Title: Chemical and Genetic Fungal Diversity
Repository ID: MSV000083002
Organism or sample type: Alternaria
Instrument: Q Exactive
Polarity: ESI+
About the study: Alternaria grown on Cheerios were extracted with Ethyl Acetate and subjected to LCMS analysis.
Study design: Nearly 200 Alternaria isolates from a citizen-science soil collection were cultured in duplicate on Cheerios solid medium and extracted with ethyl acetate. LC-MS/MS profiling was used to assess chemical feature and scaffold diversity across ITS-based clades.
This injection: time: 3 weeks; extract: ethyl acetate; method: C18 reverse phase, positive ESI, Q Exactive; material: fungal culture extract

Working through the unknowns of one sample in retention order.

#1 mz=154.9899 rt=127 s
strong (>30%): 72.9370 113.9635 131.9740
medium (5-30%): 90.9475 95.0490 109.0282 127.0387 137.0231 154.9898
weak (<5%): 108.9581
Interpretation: Reads as inorganic or metal-containing ion.

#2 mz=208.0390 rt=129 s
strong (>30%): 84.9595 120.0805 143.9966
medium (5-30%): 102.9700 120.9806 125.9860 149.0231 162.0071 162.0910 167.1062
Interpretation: Reads as inorganic or metal-containing ion. A better scan would help confirm this.

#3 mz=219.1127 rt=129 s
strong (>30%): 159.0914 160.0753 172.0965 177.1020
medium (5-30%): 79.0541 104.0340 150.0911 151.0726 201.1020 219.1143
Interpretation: Mass differences fit H2O to 201.1020, C2H2O to 177.1020, C2H4O2 to 159.0914. Ion C12H15N2O2+, likely [M+H]+ of C12H14N2O2; structure open.
Possible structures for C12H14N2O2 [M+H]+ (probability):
- N-Acetylserotonin, CC(=O)NCCc1c[nH]c2ccc(O)cc12: 0.15
- something else: 0.85

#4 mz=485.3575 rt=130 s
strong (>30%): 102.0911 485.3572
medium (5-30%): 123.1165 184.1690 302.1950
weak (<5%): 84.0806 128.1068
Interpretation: Main product ions: 302.1950 C15H28NO5+, 184.1690 C11H22NO+, 123.1165 C9H15+, 102.0911 C5H12NO+. Likely CC1(C)CC(OC(=O)CCC(=O)OC2CC(C)(C)N(CCO)C(C)(C)C2)CC(C)(C)N1CCO (C26H48N2O6, [M+H]+).
Possible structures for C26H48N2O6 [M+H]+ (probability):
- CC1(C)CC(OC(=O)CCC(=O)OC2CC(C)(C)N(CCO)C(C)(C)C2)CC(C)(C)N1CCO: 0.72
- CCON1C(C)(C)CC(OC(=O)CCC(=O)OC2CC(C)(C)N(OCC)C(C)(C)C2)CC1(C)C: 0.04
- something else: 0.24

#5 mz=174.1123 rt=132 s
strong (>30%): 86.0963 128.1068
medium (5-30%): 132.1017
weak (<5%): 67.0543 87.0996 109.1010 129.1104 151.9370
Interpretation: Mass differences fit C2H2O to 132.1017, CH2O2 to 128.1068. [M+H]+ of C8H15NO3; a weak lead is N-acetyl-l-leucine, CC(=O)NC(CC(C)C)C(=O)O or something close to it.
Possible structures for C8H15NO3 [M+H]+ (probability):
- N-acetyl-l-leucine, CC(=O)NC(CC(C)C)C(=O)O: 0.63
- N-Acetyl-allo-isoleucine, CCC(C)C(NC(C)=O)C(=O)O: 0.06
- N-acetyl-d-norleucine, CCCCC(NC(C)=O)C(=O)O: 0.06
- something else: 0.25

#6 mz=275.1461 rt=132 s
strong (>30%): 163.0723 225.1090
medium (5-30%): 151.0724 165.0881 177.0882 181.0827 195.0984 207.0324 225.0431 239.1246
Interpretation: Mass differences fit 2 H2O to 239.1246. Ion formula probably C9H19N6O4+.
Possible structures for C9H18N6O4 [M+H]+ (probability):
- COCN(CO)c1nc(N)nc(N(CO)COC)n1 (in silico): 0.09
- COCN(COC)c1nc(N)nc(N(CO)CO)n1: 0.07
- COCNc1nc(NCOC)nc(N(CO)CO)n1: 0.04
- something else: 0.80

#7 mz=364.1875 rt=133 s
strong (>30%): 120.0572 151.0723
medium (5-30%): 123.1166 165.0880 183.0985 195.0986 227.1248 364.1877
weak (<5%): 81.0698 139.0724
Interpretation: Ion C17H31ClNO5+, likely [M+H]+ of C17H30ClNO5; structure open.
Possible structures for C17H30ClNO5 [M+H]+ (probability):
- CC1(C)CC(OC(=O)CCC(=O)OCCO)CC(C)(C)N1CCCl (in silico): 0.18
- something else: 0.82

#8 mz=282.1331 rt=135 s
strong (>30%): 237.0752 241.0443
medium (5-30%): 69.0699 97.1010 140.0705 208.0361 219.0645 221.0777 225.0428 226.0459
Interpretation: Mass differences fit C2H7N to 237.0752. Ion formula C14H20NO5+; adduct and structure open. A better scan would help confirm this.

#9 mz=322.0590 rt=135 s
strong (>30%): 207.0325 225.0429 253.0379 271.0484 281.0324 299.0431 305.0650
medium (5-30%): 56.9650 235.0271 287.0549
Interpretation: Reads as siloxane background ion.

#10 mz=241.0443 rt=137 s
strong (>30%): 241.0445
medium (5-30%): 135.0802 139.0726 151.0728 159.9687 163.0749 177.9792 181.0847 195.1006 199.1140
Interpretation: No confident formula. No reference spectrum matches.

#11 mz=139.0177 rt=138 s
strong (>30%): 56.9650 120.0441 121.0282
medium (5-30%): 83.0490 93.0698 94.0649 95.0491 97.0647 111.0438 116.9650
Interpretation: No confident formula. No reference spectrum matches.

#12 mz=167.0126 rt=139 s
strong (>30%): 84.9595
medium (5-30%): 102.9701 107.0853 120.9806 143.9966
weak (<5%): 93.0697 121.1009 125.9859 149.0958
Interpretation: Reads as inorganic or metal-containing ion.

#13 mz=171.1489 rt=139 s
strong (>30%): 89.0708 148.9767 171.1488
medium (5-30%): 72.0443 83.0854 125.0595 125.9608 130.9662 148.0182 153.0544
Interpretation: Ion C9H19N2O+, likely [M+H]+ of C9H18N2O; structure open.

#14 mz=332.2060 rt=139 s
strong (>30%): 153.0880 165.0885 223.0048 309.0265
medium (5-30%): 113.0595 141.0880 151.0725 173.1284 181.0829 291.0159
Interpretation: Ion formula probably C16H30NO6+. A better scan would help confirm this. Much of the strong signal is not assigned to this ion.

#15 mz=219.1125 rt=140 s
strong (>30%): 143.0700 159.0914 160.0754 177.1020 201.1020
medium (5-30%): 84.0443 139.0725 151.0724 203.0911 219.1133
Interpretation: Mass differences fit H2O to 201.1020, C2H2O to 177.1020, C2H4O2 to 159.0914. Ion C12H15N2O2+, likely [M+H]+ of C12H14N2O2; structure open.

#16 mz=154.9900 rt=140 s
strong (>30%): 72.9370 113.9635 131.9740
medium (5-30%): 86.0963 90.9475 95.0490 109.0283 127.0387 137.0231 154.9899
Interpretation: Reads as inorganic or metal-containing ion.

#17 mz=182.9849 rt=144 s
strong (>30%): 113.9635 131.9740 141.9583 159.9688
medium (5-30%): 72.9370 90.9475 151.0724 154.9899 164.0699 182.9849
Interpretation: Reads as inorganic or metal-containing ion.

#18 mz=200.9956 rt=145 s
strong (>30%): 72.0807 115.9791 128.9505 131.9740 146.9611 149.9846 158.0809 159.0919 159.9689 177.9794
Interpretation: Likely iron adduct ion: FeC5H9N2O3+. A better scan would help confirm this.

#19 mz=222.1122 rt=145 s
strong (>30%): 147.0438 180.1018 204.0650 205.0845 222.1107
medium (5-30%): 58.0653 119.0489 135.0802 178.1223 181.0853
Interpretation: Mass differences fit C2H2O to 180.1018, CO2 to 178.1223. Fragment formulas: 180.1018 C10H14NO2+, 178.1223 C11H16NO+, 147.0438 C9H7O2+, 135.0802 C9H11O+, 119.0489 C8H7O+, 58.0653 C3H8N+. Ion formula C12H16NO3+; adduct and structure open.

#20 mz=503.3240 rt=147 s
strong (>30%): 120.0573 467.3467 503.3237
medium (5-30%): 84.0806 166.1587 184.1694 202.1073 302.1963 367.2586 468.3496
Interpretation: Mass differences fit HCl to 467.3467. By mass alone: 166.1587 C11H20N+, 84.0806 C5H10N+. No confident formula. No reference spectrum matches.

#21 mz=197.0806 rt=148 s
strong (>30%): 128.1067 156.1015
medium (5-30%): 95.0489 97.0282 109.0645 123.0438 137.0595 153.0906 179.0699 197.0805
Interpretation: Mass differences fit C2H4O2 to 137.0595. Ion formula C10H13O4+; adduct and structure open. A better scan would help confirm this. Much of the strong signal is not assigned to this ion.

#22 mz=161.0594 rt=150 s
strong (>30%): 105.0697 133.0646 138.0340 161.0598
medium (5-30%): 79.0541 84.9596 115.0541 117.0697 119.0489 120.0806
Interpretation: Mass differences fit CO to 133.0646, CH2O2 to 115.0541. By mass alone: 117.0697 C9H9+, 115.0541 C9H7+, 105.0697 C8H9+, 79.0541 C6H7+. No confident formula. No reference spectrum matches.

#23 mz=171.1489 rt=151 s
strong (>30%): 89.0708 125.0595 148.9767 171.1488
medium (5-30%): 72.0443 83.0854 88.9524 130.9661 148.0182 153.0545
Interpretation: Ion C9H19N2O+, likely [M+H]+ of C9H18N2O; structure open.

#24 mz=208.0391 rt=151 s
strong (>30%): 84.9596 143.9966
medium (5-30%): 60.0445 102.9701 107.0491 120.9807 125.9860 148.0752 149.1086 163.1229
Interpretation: Likely calcium adduct ion: CaC7H10N3O2+. A better scan would help confirm this.

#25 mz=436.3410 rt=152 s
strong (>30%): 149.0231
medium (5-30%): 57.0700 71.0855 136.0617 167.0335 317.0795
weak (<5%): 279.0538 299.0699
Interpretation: Ion C26H46NO4+, likely [M+NH4]+ of C26H42O4; structure open.
Possible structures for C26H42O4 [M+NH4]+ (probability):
- Dinonyl phthalate, CCCCCCCCCOC(=O)c1ccccc1C(=O)OCCCCCCCCC: 0.11
- Octyl decyl phthalate, CCCCCCCCCCOC(=O)c1ccccc1C(=O)OCCCCCCCC: 0.05
- 1-O-heptyl 2-O-undecyl benzene-1,2-dicarboxylate, CCCCCCCCCCCOC(=O)c1ccccc1C(=O)OCCCCCCC: 0.04
- bis(2-ethylheptyl) benzene-1,2-dicarboxylate, CCCCCC(CC)COC(=O)c1ccccc1C(=O)OCC(CC)CCCCC: 0.03
- something else: 0.77

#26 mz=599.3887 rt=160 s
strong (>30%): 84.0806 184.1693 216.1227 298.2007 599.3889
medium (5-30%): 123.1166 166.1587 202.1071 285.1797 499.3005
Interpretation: Ion formula probably C31H55N2O9+.

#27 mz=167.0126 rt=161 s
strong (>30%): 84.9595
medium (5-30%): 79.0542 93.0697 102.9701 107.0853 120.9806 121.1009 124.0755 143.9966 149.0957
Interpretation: Reads as inorganic or metal-containing ion.

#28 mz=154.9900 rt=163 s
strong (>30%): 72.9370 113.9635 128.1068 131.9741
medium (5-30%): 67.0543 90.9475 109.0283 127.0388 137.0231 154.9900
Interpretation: Likely iron adduct ion: FeC4H7N2O+.

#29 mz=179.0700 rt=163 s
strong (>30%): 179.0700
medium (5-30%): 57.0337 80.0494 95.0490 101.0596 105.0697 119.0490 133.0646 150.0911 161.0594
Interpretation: Mass differences fit H2O to 161.0594, CH2O2 to 133.0646, C2H4O2 to 119.0490, C2H2O3 to 105.0697. Ion C10H11O3+, likely [M+H]+ of C10H10O3; structure open.
Possible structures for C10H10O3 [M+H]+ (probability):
- Trichopyranone A, CCC(=O)C=Cc1cccc(=O)o1: 0.21
- Isosclerone, O=C1CCC(O)c2cccc(O)c21: 0.09
- O=C1CC(=O)CC(c2ccco2)C1: 0.04
- something else: 0.66

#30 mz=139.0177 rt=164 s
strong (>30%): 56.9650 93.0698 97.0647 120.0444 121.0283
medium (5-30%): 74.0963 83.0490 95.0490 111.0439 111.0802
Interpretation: No confident formula. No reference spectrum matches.

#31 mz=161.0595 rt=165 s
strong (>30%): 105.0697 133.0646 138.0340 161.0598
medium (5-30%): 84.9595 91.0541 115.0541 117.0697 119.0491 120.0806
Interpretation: Mass differences fit CO to 133.0646, CH2O2 to 115.0541. By mass alone: 117.0697 C9H9+, 115.0541 C9H7+, 105.0697 C8H9+, 91.0541 C7H7+. No confident formula. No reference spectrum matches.

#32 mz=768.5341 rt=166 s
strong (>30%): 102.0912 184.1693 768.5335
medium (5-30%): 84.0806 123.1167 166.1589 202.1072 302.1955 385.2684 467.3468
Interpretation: By mass alone: 166.1589 C11H20N+, 123.1167 C9H15+, 102.0912 C5H12NO+, 84.0806 C5H10N+. No confident formula. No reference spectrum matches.

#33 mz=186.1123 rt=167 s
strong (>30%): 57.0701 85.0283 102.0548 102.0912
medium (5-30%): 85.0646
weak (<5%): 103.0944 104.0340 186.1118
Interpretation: Mass differences fit C5H7NO3 to 57.0701. Assigned ions: 102.0912 C5H12NO+, 57.0701 C4H9+. Ion C9H16NO3+, likely [M+H]+ of C9H15NO3; structure open.
Possible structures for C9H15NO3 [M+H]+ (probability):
- CC(=O)CC(=O)NC(=O)CC(C)C (in silico): 0.07
- 2-methyl-N-(3-oxobutanoyl)butanamide, CCC(C)C(=O)NC(=O)CC(C)=O: 0.06
- N-(3-oxobutanoyl)pentanamide, CCCCC(=O)NC(=O)CC(C)=O: 0.04
- something else: 0.83

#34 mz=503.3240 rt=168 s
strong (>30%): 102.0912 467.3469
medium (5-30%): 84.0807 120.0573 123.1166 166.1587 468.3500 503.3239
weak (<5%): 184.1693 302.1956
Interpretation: Mass differences fit HCl to 467.3469. By mass alone: 166.1587 C11H20N+, 123.1166 C9H15+, 102.0912 C5H12NO+, 84.0807 C5H10N+. No confident formula. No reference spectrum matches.
